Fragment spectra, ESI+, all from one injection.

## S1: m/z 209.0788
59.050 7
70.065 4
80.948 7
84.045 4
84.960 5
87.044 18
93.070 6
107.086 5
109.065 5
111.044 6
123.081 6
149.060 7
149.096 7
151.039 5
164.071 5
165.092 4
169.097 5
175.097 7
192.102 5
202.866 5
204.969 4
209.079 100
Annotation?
By mass alone: 93.070 C7H9+, 87.044 C4H7O2+, 59.050 C3H7O+. Retention 101 s.

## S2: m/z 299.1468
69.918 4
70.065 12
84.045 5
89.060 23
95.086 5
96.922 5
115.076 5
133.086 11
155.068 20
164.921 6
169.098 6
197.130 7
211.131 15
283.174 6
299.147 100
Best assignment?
By mass alone: 133.086 C6H13O3+, 89.060 C4H9O2+, 70.065 C4H8N+. Possible markers: 133.086 (polyethylene glycol unit), 89.060 (polyethylene glycol unit), 70.065 (proline immonium). Retention 98 s.

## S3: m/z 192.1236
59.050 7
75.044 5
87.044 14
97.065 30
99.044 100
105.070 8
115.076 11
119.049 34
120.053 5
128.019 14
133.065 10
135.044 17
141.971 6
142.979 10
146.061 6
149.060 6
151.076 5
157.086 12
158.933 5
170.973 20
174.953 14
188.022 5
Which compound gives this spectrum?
C8H18NO4+; most likely C8H14O4 as [M+NH4]+. No structure assigned. Retention 111 s.

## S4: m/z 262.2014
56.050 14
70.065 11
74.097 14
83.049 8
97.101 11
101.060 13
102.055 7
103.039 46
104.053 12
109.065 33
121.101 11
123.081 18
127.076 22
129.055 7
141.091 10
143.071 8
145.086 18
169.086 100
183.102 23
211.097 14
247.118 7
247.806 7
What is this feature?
Best ion formula, uncertain: C13H28NO4+. The call may need more than this one scan. Retention 96 s.

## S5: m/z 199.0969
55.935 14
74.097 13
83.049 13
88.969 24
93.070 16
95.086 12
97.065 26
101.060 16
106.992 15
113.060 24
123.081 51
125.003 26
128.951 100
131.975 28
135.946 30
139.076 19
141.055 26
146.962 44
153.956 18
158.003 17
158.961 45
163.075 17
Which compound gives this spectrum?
Ion formula C10H15O4+; adduct and structure open. This scan alone may not settle the call. Some main peaks are unassigned, so the spectrum may be mixed. Retention 107 s.

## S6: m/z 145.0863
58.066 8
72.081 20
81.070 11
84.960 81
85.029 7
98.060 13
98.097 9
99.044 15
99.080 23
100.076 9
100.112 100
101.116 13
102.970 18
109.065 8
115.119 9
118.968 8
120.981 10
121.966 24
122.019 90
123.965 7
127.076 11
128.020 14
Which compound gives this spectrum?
Assigned ions: 127.076 C7H11O2+, 99.080 C6H11O+, 99.044 C5H7O2+. C7H13O3+; most likely C7H12O3 as [M+H]+. No structure assigned. Some main peaks are unassigned, so the spectrum may be mixed. Retention 101 s.

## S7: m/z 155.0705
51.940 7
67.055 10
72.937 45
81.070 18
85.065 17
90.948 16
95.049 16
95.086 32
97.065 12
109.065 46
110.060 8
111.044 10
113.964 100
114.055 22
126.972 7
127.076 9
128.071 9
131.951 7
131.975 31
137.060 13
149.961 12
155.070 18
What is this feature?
Main product ions: 109.065 C7H9O+, 85.065 C5H9O+, 81.070 C6H9+. Ion formula C8H11O3+; adduct and structure open. Possibly formed in the source. Retention 99 s.

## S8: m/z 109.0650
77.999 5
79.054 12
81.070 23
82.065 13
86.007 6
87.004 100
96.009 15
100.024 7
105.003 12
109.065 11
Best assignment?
Ion formula C7H9O+; adduct and structure open. This ion alone may not settle the call. Some main peaks are unassigned, so the spectrum may be mixed. Retention 93 s.

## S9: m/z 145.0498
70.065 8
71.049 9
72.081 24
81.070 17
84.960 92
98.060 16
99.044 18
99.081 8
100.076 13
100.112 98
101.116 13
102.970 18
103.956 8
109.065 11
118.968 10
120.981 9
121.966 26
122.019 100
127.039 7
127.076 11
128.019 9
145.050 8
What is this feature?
Ion formula C6H9O4+; adduct and structure open. Some main peaks are unassigned, so the spectrum may be mixed. Retention 100 s.

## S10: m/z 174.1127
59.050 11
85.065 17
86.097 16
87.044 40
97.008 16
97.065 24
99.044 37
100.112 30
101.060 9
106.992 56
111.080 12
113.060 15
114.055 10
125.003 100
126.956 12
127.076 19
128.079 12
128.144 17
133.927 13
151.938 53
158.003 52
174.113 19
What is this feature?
Ion formula C8H16NO3+; adduct and structure open. This scan alone may not settle the call. Some main peaks are unassigned, so the spectrum may be mixed. Retention 111 s.

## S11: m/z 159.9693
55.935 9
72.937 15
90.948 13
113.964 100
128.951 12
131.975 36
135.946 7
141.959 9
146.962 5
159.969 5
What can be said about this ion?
Likely inorganic or metal-containing ion. Retention 114 s.

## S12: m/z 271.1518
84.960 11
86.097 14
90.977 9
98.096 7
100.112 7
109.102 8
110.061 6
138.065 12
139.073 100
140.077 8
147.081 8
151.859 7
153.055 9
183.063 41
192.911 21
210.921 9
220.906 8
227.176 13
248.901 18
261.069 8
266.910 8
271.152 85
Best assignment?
By mass alone: 109.102 C8H13+, 100.112 C6H14N+, 86.097 C5H12N+. Retention 107 s.

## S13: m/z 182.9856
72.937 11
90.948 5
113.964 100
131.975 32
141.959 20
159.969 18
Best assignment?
Likely inorganic or metal-containing ion. Retention 97 s.

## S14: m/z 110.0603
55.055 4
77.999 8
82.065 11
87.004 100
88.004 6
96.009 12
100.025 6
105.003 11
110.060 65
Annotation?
Ion formula C6H8NO+; adduct and structure open. This scan alone may not settle the call. Some main peaks are unassigned, so the spectrum may be mixed. Retention 114 s.

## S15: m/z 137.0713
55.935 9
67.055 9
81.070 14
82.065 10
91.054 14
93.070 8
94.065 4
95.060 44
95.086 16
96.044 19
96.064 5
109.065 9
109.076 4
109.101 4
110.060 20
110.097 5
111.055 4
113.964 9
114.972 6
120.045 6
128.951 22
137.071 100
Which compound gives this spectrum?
Best ion formula, uncertain: C7H9N2O+. This scan alone may not settle the call. Retention 106 s.

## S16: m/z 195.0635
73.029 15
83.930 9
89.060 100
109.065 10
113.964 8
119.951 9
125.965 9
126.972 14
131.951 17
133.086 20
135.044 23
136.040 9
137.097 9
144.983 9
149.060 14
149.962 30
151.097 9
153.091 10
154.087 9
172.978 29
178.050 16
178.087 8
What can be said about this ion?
Ion formula C8H12NaO4+; adduct and structure open. This ion alone may not settle the call. Retention 99 s.

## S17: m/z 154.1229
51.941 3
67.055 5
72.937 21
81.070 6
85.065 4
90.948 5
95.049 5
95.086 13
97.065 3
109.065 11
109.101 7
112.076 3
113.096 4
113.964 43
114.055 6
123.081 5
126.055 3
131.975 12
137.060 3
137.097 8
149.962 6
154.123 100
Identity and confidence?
Best ion formula, uncertain: C9H16NO+. Retention 113 s.

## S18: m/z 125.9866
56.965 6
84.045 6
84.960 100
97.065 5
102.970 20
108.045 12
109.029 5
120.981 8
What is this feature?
Probably not a sample metabolite as such: calcium adduct ion, CaC3H4NO2+. Retention 113 s.

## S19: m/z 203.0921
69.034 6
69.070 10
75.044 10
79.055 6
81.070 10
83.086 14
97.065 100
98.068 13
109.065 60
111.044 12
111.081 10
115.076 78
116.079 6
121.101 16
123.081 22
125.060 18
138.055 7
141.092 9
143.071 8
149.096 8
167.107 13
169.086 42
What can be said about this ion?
Best ion formula, uncertain: C9H15O5+. This ion alone may not settle the call. Retention 113 s.

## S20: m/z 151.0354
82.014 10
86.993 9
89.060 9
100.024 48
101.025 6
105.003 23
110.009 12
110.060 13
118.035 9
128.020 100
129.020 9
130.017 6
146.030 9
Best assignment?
Probably not a sample metabolite as such: magnesium adduct ion, MgC5H7N2O2+. Retention 107 s.

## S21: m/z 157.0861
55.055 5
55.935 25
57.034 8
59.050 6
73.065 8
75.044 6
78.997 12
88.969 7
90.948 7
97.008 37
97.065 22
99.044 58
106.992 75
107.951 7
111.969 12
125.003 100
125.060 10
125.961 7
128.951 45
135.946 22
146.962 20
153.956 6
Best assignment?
Assigned ions: 125.060 C7H9O2+, 99.044 C5H7O2+, 97.065 C6H9O+. Best ion formula, uncertain: C8H13O3+. Some main peaks are unassigned, so the spectrum may be mixed. Retention 111 s.

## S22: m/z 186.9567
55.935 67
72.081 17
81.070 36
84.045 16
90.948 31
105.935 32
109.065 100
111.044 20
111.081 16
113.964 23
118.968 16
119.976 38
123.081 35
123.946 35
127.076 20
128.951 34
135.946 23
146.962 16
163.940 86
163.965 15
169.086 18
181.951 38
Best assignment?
Likely inorganic or metal-containing ion. Retention 110 s.

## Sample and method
Organism or sample type: Mus musculus
Instrument: Q Exactive
This injection: material: feces; treatment: mono-colonized with Bacteroides uniformis
Project: Mono-Colonized GF Reporter Mice
